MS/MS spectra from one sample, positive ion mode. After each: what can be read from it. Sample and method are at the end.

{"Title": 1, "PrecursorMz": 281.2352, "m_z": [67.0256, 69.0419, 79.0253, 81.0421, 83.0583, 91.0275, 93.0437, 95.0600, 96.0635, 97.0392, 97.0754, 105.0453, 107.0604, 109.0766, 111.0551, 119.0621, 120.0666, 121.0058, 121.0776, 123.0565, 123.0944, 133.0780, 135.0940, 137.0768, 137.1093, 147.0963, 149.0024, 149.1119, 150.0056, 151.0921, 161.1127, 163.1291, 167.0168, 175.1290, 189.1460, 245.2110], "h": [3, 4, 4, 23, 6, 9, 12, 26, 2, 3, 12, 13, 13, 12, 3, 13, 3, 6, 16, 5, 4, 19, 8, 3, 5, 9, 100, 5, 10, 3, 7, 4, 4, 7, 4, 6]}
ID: Fragments with one fitting formula: 109.0766 C6H9N2+, 107.0604 C6H7N2+. No confident formula. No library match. RT = 5.3 min

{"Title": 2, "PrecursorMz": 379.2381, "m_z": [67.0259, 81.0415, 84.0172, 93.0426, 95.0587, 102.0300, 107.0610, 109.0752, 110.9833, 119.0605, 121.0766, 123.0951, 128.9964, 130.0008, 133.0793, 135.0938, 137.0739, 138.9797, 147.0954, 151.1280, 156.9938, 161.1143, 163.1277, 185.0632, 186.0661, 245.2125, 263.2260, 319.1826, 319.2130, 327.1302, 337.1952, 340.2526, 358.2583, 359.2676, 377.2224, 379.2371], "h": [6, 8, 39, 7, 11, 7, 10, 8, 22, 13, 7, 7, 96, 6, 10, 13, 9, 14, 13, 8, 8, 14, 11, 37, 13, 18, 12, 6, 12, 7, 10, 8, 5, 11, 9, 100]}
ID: Fragments with one fitting formula: 119.0605 C7H7N2+, 109.0752 C6H9N2+. No confident formula. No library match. RT = 5.3 min

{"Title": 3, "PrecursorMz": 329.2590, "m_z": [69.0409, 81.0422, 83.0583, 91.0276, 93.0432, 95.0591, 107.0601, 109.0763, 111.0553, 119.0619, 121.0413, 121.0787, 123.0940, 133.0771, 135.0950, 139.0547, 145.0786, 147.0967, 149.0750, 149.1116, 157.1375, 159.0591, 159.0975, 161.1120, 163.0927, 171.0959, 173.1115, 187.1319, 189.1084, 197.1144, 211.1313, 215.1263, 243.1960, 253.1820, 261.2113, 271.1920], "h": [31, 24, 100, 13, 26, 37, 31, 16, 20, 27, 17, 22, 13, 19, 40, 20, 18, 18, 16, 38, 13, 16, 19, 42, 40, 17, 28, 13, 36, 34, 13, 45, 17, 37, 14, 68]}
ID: Ion formula probably C21H33N2O+. This scan alone may not settle the call. Much of the strong signal is not assigned to this ion. RT = 5.4 min

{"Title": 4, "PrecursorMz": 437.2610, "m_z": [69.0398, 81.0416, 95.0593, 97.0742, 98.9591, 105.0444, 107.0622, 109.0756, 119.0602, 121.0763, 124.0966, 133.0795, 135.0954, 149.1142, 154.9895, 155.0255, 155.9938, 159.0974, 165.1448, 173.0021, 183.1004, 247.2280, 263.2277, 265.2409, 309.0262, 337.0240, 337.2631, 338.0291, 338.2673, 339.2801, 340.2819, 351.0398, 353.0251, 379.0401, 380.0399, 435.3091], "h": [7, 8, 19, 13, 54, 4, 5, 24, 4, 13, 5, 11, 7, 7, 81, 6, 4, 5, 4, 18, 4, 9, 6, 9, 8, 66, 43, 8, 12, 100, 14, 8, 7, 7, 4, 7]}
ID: Fragments with one fitting formula: 121.0763 C7H9N2+, 109.0756 C6H9N2+. No confident formula. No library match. RT = 5.4 min

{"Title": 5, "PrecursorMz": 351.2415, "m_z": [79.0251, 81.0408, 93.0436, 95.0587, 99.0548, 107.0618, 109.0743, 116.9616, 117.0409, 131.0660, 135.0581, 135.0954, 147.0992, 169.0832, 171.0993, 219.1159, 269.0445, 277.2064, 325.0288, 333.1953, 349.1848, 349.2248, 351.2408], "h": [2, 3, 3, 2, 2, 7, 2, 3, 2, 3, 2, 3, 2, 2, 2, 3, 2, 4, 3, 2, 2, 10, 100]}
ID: Ion formula probably C21H32N2NaO+. This ion alone may not settle the call. RT = 5.4 min

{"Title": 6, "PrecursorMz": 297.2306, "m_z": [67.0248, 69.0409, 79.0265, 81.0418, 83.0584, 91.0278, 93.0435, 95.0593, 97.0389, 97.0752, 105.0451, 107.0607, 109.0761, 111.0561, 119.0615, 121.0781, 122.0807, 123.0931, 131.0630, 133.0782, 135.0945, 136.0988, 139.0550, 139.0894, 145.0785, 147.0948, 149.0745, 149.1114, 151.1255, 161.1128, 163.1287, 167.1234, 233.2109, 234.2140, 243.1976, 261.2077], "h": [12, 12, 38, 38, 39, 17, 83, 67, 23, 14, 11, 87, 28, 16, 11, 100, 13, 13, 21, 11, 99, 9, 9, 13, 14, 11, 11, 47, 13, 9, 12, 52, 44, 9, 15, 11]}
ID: Losses from the precursor: 2 H2O to 261.2077, 3 H2O to 243.1976. Fragments with one fitting formula: 111.0561 C5H7N2O+, 109.0761 C6H9N2+, 107.0607 C6H7N2+, 105.0451 C6H5N2+, 97.0752 C5H9N2+, 97.0389 C4H5N2O+. No confident formula. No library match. RT = 5.4 min

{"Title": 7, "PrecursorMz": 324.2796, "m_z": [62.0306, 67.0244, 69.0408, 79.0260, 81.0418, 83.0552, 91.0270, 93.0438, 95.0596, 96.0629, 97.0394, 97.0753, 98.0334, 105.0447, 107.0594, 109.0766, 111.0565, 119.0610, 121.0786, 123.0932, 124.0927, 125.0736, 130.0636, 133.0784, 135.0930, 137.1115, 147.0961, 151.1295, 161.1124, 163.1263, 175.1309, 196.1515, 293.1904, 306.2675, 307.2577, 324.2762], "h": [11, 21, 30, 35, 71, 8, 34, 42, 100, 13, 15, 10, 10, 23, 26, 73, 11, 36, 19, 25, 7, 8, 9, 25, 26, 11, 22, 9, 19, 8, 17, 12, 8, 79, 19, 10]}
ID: Losses from the precursor: H2O to 306.2675. Fragments with one fitting formula: 109.0766 C6H9N2+, 105.0447 C6H5N2+, 97.0753 C5H9N2+, 97.0394 C4H5N2O+, 95.0596 C5H7N2+. No confident formula. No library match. RT = 5.5 min

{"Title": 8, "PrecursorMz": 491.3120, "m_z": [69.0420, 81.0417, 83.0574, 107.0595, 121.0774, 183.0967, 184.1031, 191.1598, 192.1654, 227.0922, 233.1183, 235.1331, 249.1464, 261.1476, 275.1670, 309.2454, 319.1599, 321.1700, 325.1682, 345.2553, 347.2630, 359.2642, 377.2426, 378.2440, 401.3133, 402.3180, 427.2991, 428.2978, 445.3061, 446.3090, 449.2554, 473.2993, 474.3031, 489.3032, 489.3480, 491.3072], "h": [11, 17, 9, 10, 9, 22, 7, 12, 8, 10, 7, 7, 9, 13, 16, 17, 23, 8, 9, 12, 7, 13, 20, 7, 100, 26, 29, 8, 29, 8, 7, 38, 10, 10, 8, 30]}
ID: Losses from the precursor: H2O to 473.2993, CH2O2 to 445.3061. Fragments with one fitting formula: 107.0595 C6H7N2+. No confident formula. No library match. RT = 5.5 min

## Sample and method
Species: Polyozellus atrolazulins
Mass spectrometer: impact HD
Material: mushroom fruiting body tissue
Extract: methanol
Setting: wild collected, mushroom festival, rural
Project: Mount Pisgah Mushrooms 2019 Samples
MassIVE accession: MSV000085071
